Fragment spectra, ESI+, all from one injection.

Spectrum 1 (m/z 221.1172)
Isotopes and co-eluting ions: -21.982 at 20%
57.071 (234)(C4H9+ (loss of C9H8O3)) 87.045 (50)(C4H7O2+ (loss of C9H10O)) 90.977 (114) 137.060 (173)(C8H9O2+ (loss of C5H8O)) 161.096 (118)(C11H13O+ (loss of C2H4O2)) 165.055 (492)(C9H9O3+ (loss of C4H8)) 175.112 (75)(C12H15O+ (loss of CH2O2)) 179.107 (254)(C11H15O2+ (loss of C2H2O)) 193.123 (192)(C12H17O2+ (loss of CO)) 221.117 (1000)(C13H17O3+ (precursor))
Interpretation: C13H17O3+; most likely C13H16O3 as [M+H]+. No structure assigned. (p = 0.80). It comes off at 10.1 min. Collision energy 30.

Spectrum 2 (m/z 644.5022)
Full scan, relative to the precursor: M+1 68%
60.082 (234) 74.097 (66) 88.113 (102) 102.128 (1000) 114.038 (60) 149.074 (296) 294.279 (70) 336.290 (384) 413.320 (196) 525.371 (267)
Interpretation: Fragments with one fitting formula: 102.128 C6H16N+, 88.113 C5H14N+, 74.097 C4H12N+. No confident formula. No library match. It comes off at 10.1 min. Collision energy 30.

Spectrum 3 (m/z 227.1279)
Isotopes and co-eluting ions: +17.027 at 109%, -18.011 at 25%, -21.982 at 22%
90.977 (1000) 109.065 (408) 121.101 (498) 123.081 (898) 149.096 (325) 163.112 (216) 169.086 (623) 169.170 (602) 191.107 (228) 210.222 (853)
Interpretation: Mass differences fit 2 H2O to 191.107, CH2O2 + H2O to 163.112. Fragments with one fitting formula: 163.112 C11H15O+, 149.096 C10H13O+, 123.081 C8H11O+, 121.101 C9H13+, 109.065 C7H9O+. No confident formula. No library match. It comes off at 10.1 min. Collision energy 30.

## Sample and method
Organism: Homo sapiens
Acquired on: Thermo Q Exactive Orbitrap
This injection: strain: MiaPaCa-2; extract: methanol/MTBE/water lipid extraction (upper MTBE phase); material: pancreatic cancer cells; chromatography: Reversed phase; Cadenza CD-C18 HPLC column (3.0 μm) 2.0 mm i.d. x 150 mm length (Imtakt, CD025)
Project: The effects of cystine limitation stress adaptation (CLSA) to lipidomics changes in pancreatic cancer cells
